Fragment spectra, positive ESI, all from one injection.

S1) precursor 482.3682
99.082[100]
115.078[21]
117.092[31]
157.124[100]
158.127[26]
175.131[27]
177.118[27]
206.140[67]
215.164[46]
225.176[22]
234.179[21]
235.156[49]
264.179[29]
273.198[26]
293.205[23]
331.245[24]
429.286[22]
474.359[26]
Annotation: Tentative composition C24H52NO8+. This ion alone may not settle the call. Much of the strong signal is not assigned to this ion. RT = 7.7 min

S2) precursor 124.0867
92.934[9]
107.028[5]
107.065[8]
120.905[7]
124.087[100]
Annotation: Tentative composition C6H10N3+. RT = 9.9 min

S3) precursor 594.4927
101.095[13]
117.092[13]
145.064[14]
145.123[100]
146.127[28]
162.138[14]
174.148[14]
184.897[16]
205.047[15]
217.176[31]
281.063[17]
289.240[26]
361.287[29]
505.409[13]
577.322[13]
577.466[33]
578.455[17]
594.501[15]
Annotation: Ion formula C32H68NO8+; adduct and structure open. This scan alone may not settle the call. RT = 7.6 min

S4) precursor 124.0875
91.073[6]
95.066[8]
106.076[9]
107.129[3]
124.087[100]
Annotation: Tentative composition C6H10N3+. This scan alone may not settle the call. RT = 7.7 min

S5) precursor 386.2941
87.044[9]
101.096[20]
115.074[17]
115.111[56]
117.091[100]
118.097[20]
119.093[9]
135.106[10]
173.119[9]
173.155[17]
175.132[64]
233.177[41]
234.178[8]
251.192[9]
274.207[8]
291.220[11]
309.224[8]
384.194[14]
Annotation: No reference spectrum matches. No formula scored well. By mass alone: 118.097 C4H12N3O+, 87.044 C4H7O2+. RT = 7.6 min

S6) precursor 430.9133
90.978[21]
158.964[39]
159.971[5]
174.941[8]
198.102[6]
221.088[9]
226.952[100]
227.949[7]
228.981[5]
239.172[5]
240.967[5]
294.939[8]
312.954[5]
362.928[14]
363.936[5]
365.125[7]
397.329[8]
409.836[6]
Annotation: Reads as inorganic or metal-containing ion. RT = 9.9 min

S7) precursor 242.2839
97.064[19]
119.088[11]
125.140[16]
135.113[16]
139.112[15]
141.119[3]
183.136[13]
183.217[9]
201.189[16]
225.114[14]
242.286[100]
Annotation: Tentative composition C16H36N+. RT = 7.9 min

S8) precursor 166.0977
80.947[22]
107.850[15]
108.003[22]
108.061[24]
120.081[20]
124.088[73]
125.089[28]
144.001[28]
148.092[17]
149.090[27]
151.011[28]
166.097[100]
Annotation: Tentative composition C8H12N3O+. This scan alone may not settle the call. RT = 7.3 min

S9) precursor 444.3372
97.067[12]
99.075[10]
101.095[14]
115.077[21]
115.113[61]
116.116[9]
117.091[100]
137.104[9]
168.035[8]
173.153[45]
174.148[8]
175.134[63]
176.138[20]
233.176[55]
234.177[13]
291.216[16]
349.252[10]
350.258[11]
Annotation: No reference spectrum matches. No formula scored well. By mass alone: 115.113 C7H15O+. RT = 8.0 min

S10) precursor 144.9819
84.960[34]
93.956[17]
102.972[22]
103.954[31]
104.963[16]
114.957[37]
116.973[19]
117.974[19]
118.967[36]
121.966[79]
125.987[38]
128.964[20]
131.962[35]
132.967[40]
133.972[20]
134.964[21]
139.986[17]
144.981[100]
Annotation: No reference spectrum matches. No formula scored well. Mass differences fit C2H2O to 102.972, C2H4O2 to 84.960. RT = 10.0 min

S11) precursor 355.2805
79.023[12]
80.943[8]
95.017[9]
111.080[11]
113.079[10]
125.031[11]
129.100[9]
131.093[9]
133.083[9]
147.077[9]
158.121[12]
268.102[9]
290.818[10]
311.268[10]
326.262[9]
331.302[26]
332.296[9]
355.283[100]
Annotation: Tentative composition C19H40NaO4+. This ion alone may not settle the call. RT = 7.2 min

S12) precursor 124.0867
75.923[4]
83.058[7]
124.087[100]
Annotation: Tentative composition C6H10N3+. This scan alone may not settle the call. RT = 9.2 min

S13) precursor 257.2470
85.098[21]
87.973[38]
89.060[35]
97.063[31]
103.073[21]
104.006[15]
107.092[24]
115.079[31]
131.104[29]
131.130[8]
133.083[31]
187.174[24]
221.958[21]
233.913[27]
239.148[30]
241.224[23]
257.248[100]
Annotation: Tentative composition C16H33O2+. This scan alone may not settle the call. Much of the strong signal is not assigned to this ion. RT = 7.9 min

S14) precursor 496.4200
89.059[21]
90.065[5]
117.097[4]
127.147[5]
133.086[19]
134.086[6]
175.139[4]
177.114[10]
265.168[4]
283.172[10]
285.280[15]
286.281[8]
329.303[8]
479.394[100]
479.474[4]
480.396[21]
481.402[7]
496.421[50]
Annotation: [M+NH4]+ of C26H54O7; a weak lead is 3,6,9,12,15,18-Hexaoxadotriacontan-1-ol, CCCCCCCCCCCCCCOCCOCCOCCOCCOCCOCCO or something close to it. Likely class: Organooxygen compounds. RT = 7.6 min.
Fragment ions: 496.421 precursor | 479.394 C26H55O7+ (NH3 lost) | 283.172 C12H27O7+ | 127.147 C9H19+
Chance of each structure for C26H54O7 [M+NH4]+: 3,6,9,12,15,18-Hexaoxadotriacontan-1-ol, CCCCCCCCCCCCCCOCCOCCOCCOCCOCCOCCO (0.63) | other (0.37)

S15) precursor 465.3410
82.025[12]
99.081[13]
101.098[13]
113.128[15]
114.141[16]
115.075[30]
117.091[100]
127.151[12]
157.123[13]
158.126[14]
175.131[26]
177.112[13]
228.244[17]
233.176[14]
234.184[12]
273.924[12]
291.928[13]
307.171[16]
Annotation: Tentative composition C24H49O8+. RT = 7.7 min.
Fragment ions: 233.176 C12H25O4+ | 177.112 C8H17O4+ | 175.131 C9H19O3+ | 157.123 C9H17O2+ | 117.091 C6H13O2+ | 115.075 C6H11O2+ | 99.081 C6H11O+
Chance of each structure: PPG (8), CC(O)COC(C)COC(C)COC(C)COC(C)COC(C)COC(C)COC(C)CO as [M+H-H2O]+ (0.14) | 1,5,9,13,17,21,25,29-octaoxacyclodotriacontane, C1COCCCOCCCOCCCOCCCOCCCOCCCOCCCOC1 as [M+H]+ (0.08) | CCC(C)(C)C(=O)OCC(C)OCC(C)OCC(C)OCC(C)OCC(C)OCC(C)O as [M+H]+ (0.03) | other (0.75)

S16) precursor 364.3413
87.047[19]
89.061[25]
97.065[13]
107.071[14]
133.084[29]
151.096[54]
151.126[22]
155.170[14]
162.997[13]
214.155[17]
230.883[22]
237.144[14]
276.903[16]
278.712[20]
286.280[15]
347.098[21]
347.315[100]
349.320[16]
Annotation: Tentative composition C20H46NO4+. This scan alone may not settle the call. RT = 7.7 min

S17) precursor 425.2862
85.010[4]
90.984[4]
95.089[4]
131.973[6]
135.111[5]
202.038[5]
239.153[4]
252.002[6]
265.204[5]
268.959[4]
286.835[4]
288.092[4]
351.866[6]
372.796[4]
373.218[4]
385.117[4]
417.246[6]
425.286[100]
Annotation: Tentative composition C22H42NaO6+. This ion alone may not settle the call. RT = 7.6 min

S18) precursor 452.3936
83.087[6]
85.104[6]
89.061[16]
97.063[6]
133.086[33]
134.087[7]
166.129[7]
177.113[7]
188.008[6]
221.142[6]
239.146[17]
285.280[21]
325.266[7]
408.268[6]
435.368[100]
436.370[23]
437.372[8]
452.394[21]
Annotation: [M+NH4]+ of C24H50O6; a weak lead is CCCCCCCCCCCCCCOCCOCCOCCOCCOCCO or something close to it. This scan alone may not settle the call. RT = 7.6 min.
Fragment ions: 452.394 precursor | 435.368 C24H51O6+ (NH3 lost) | 239.146 C10H23O6+
Chance of each structure for C24H50O6 [M+NH4]+: CCCCCCCCCCCCCCOCCOCCOCCOCCOCCO (0.66) | other (0.34)

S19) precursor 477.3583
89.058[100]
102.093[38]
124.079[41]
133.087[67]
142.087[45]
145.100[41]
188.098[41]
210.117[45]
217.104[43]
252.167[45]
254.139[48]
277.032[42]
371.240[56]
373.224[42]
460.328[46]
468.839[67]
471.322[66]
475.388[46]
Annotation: Tentative composition C29H49O5+. This scan alone may not settle the call. Much of the strong signal is not assigned to this ion. RT = 7.4 min

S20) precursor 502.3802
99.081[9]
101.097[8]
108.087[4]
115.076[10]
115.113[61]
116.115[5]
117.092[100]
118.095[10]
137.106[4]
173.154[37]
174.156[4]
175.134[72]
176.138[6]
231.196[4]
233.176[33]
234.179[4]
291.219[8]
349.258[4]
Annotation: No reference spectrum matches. No formula scored well. By mass alone: 117.092 C6H13O2+, 115.113 C7H15O+, 99.081 C6H11O+. RT = 8.5 min

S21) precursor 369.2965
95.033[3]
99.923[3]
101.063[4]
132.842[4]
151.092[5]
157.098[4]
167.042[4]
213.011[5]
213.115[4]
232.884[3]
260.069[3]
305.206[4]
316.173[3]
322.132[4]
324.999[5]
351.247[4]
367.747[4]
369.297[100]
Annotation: Tentative composition C20H42NaO4+. This ion alone may not settle the call. RT = 7.6 min

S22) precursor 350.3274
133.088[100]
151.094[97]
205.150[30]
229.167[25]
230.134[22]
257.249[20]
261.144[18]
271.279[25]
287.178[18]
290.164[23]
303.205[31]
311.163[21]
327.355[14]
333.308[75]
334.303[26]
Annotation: Tentative composition C19H44NO4+. This scan alone may not settle the call. Much of the strong signal is not assigned to this ion. RT = 7.2 min

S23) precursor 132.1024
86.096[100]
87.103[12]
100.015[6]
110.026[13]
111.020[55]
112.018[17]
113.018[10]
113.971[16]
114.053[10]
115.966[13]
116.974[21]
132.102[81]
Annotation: Ion formula C6H14NO2+; adduct and structure open. This scan alone may not settle the call. RT = 7.9 min

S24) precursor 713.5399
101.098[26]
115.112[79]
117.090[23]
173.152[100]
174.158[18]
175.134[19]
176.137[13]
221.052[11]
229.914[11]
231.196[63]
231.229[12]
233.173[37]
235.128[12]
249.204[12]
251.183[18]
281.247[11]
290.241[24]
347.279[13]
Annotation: Tentative composition C37H77O12+. RT = 7.3 min.
Fragment ions: 347.279 C19H39O5+ | 281.247 C18H33O2+ | 249.204 C13H29O4+ | 233.173 C12H25O4+ | 231.196 C13H27O3+ | 175.134 C9H19O3+ | 173.152 C10H21O2+ | 117.090 C6H13O2+ | 115.112 C7H15O+
Chance of each structure for C37H76O12 [M+H]+: CCCCOCC(C)OCC(C)OCC(C)OCC(C)OCC(C)OCC(C)OCC(C)OCC(C)OCC(C)OCC(C)OCC(C)O (0.20) | CCCCOCCCOCCCOCCCOCCCOCCCOCCCOCCCOCCCOCCCOCCCOCCCO (0.11) | CCCCOC(C)COC(C)COC(C)COC(C)COC(C)COC(C)COC(C)COC(C)COC(C)COC(C)COC(C)CO (0.09) | other (0.60)

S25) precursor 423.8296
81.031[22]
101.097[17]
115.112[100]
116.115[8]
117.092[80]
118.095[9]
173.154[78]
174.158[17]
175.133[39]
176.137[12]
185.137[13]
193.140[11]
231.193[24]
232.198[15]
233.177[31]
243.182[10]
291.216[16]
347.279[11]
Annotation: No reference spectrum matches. No formula scored well. By mass alone: 101.097 C6H13O+. RT = 7.8 min

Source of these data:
Sample origin: Homo sapiens
MS platform: maXis
Time: week 4
Material: skin swab, Armpit
Method: C18 positive ESI, maXis Q-TOF
Treatment: common beauty products applied
Clinical group: healthy
Title: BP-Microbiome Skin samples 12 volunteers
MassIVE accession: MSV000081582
